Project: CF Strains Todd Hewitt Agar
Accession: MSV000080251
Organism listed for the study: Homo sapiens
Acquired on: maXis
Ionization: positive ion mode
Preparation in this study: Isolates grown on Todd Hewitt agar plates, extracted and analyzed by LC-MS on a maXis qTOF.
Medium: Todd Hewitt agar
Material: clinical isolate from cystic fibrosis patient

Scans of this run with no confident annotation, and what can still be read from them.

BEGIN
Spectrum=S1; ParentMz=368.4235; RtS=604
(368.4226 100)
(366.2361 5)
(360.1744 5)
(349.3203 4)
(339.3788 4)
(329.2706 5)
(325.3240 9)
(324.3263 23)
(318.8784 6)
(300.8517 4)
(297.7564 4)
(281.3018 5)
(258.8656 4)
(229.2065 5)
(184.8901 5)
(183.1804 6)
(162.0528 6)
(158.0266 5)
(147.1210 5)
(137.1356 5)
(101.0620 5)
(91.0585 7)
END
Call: Ion formula probably C25H54N+. This scan alone may not settle the call.

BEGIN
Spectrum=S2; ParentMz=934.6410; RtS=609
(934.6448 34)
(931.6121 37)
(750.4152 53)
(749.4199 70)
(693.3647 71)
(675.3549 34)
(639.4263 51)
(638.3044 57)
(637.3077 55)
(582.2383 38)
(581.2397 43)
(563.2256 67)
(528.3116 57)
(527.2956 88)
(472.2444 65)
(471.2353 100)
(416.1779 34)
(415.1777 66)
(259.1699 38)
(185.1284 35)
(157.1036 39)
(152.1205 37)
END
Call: Ion formula probably C56H88NO10+. Another ion of the same compound would help confirm this.
Peak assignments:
  259.1699 C17H23O2+
  471.2353 C27H35O7+
  472.2444 C30H34NO4+
  527.2956 C31H43O7+
  581.2397 C32H37O10+
  639.4263 C39H59O7+
  693.3647 C40H53O10+
  749.4199 C44H61O10+
  750.4152 C43H60NO10+
  934.6448 C56H88NO10+ precursor

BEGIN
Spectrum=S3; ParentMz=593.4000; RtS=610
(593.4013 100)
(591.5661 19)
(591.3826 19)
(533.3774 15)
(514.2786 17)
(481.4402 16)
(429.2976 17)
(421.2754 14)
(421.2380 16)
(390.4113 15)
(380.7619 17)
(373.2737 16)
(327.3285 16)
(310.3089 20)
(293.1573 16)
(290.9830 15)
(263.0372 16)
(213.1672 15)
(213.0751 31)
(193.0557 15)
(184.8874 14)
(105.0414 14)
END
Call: Ion formula probably C32H58NaO8+. This scan alone may not settle the call.

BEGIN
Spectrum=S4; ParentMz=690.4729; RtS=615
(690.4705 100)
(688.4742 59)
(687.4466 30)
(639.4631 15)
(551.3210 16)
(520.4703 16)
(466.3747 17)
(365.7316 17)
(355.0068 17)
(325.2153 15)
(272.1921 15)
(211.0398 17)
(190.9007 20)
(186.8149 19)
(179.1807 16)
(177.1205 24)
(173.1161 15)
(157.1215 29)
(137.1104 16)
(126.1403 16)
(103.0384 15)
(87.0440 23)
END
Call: Fragments with one fitting formula: 103.0384 C4H7O3+, 87.0440 C4H7O2+.

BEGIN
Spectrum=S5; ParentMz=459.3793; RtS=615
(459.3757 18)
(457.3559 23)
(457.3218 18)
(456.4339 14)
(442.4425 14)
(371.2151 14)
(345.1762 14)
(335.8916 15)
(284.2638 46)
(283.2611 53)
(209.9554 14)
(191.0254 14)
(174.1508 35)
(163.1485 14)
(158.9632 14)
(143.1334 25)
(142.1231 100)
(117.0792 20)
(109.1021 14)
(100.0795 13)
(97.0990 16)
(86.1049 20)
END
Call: Fragments with one fitting formula: 163.1485 C12H19+, 142.1231 C8H16NO+, 109.1021 C8H13+.

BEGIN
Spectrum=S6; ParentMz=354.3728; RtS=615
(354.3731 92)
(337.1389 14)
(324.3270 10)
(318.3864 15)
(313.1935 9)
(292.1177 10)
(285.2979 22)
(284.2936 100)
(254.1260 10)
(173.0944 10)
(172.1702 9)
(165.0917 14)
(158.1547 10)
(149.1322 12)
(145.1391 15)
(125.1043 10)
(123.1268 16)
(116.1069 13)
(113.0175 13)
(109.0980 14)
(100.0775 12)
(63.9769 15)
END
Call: Likely formula C23H47NO ([M+H]+, ion C23H48NO+).

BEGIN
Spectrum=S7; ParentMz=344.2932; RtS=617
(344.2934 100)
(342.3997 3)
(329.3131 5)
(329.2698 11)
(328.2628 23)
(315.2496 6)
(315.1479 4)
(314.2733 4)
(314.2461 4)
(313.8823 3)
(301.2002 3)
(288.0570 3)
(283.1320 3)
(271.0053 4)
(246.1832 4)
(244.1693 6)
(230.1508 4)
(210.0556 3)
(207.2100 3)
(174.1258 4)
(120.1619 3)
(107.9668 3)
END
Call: Ion formula probably C23H38NO+. This scan alone may not settle the call.

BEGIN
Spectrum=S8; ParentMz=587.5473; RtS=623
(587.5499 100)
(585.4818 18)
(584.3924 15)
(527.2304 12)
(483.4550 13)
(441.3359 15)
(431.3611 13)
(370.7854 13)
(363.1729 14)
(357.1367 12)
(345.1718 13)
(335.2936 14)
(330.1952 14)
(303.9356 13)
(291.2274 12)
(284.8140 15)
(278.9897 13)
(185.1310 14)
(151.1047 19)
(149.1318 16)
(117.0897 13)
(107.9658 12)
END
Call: Ion formula probably C36H72N2NaO2+. Another ion of the same compound would help confirm this. Much of the strong signal is not assigned to this ion.

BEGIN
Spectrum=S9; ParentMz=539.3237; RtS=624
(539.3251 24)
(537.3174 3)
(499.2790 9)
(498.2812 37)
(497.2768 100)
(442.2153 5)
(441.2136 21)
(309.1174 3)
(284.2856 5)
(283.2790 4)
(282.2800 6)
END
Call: Likely formula C31H49O4P ([M+Na]+, ion C31H49NaO4P+). Likely class: Organic phosphoric acids and derivatives. Another ion of the same compound would help confirm this.
Peak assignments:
  441.2136 C24H35NaO4P+
  497.2768 C28H43NaO4P+
  539.3251 C31H49NaO4P+ precursor

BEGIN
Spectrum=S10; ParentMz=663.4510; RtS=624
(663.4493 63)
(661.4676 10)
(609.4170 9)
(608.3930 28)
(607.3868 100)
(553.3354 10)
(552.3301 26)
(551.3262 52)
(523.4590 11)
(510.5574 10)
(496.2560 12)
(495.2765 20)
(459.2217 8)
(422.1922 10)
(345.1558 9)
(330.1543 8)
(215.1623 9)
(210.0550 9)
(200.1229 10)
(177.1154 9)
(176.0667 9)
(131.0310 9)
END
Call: Likely formula C42H63O4P ([M+H]+, ion C42H64O4P+). This scan alone may not settle the call.
Chance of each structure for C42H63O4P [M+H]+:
  Tris(2,4-di-tert-butylphenyl)phosphate, CC(C)(C)c1ccc(OP(=O)(Oc2ccc(C(C)(C)C)cc2C(C)(C)C)Oc2ccc(C(C)(C)C)cc2C(C)(C)C)c(C(C)(C)C)c1 0.38
  tris(2,6-ditert-butylphenyl) phosphate, CC(C)(C)c1cccc(C(C)(C)C)c1OP(=O)(Oc1c(C(C)(C)C)cccc1C(C)(C)C)Oc1c(C(C)(C)C)cccc1C(C)(C)C 0.03
  tris(2,5-ditert-butylphenyl) phosphate, CC(C)(C)c1ccc(C(C)(C)C)c(OP(=O)(Oc2cc(C(C)(C)C)ccc2C(C)(C)C)Oc2cc(C(C)(C)C)ccc2C(C)(C)C)c1 0.03
  other 0.56
Peak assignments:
  551.3262 C34H48O4P+
  607.3868 C38H56O4P+
  663.4493 C42H64O4P+ precursor

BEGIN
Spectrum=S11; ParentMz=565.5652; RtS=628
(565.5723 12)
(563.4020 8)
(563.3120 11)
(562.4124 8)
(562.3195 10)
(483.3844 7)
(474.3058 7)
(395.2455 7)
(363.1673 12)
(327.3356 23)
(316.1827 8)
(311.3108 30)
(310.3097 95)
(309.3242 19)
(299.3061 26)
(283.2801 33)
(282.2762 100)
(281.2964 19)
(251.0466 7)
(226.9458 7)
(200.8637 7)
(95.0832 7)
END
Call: Ion formula probably C36H73N2O2+.
Chance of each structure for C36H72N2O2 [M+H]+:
  N-[2-(hexadecanoylamino)ethyl]octadecanamide, CCCCCCCCCCCCCCCCCC(=O)NCCNC(=O)CCCCCCCCCCCCCCC 0.20
  N-[4-(hexadecanoylamino)butyl]hexadecanamide, CCCCCCCCCCCCCCCC(=O)NCCCCNC(=O)CCCCCCCCCCCCCCC 0.12
  other 0.68
Peak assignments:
  281.2964 C18H37N2+
  282.2762 C18H36NO+
  299.3061 C18H39N2O+
  309.3242 C20H41N2+
  310.3097 C20H40NO+
  327.3356 C20H43N2O+

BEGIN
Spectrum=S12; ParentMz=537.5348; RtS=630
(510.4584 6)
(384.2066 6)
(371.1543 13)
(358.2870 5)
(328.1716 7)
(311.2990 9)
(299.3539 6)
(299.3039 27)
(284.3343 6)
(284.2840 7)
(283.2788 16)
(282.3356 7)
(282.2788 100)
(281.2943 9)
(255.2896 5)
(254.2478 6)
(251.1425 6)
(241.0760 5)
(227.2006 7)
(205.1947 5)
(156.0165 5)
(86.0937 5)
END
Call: Ion formula probably C34H69N2O2+. Likely class: Fatty Acyls.
Chance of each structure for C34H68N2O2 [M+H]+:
  N-[2-(hexadecanoylamino)ethyl]hexadecanamide, CCCCCCCCCCCCCCCC(=O)NCCNC(=O)CCCCCCCCCCCCCCC 0.38
  2-hexyl-N-[2-(2-hexyldecanoylamino)ethyl]decanamide, CCCCCCCCC(CCCCCC)C(=O)NCCNC(=O)C(CCCCCC)CCCCCCCC 0.03
  other 0.59
Peak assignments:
  205.1947 C15H25+
  227.2006 C14H27O2+
  254.2478 C16H32NO+
  281.2943 C18H37N2+
  282.2788 C18H36NO+
  299.3039 C18H39N2O+

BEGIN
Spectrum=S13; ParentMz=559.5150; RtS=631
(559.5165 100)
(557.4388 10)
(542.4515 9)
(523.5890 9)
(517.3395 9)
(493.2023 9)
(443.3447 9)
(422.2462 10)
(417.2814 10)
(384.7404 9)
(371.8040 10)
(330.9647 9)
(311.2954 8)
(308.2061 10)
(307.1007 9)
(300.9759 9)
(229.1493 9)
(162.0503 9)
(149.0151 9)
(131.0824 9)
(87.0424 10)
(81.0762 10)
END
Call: Ion formula probably C34H68N2NaO2+. Another ion of the same compound would help confirm this.

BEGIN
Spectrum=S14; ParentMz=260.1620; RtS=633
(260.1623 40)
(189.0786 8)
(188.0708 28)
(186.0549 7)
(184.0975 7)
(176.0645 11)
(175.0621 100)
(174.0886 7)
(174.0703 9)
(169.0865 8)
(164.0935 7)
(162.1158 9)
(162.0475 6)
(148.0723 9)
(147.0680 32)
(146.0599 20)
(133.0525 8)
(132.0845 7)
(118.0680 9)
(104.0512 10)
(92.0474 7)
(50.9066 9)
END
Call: Tentatively 2-heptyl-3-hydroxy-4(1H)-Quinolone, CCCCCCCc1nc2ccccc2c(O)c1O or a related isomer (C16H21NO2, [M+H]+). This scan alone may not settle the call.
Chance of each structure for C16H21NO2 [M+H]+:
  2-heptyl-3-hydroxy-4(1H)-Quinolone, CCCCCCCc1nc2ccccc2c(O)c1O 0.39
  other 0.61
Peak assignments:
  146.0599 C9H8NO+
  188.0708 C11H10NO2+
  260.1623 C16H22NO2+ precursor

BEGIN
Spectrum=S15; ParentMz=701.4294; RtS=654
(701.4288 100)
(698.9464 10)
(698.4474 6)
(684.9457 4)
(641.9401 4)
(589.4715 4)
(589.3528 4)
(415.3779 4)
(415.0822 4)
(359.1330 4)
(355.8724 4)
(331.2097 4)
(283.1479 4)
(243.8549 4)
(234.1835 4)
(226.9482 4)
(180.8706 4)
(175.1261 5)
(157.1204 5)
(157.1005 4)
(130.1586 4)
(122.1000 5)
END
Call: Ion formula probably C40H61O10+. This scan alone may not settle the call.
